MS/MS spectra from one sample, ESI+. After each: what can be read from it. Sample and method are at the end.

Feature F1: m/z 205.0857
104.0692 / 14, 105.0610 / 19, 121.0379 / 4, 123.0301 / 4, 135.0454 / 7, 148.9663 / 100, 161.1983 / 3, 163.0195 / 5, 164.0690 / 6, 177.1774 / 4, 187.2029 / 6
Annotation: Tentative composition C12H13O3+. This scan alone may not settle the call. Much of the strong signal is not assigned to this ion. Eluted at 14.1 min.

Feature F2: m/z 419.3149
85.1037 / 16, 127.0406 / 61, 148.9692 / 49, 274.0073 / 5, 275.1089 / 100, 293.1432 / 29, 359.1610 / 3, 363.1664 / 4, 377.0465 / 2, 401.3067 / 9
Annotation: Tentative composition C26H43O4+. This scan alone may not settle the call. Much of the strong signal is not assigned to this ion. Eluted at 14.1 min.

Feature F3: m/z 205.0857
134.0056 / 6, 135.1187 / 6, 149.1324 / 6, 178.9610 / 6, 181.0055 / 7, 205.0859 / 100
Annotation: Tentative composition C12H13O3+. This scan alone may not settle the call. Eluted at 14.3 min.

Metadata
MS platform: LTQ Velos ETD
Method: LC-MS/MS lipidomics positive mode
Run type: blank
Data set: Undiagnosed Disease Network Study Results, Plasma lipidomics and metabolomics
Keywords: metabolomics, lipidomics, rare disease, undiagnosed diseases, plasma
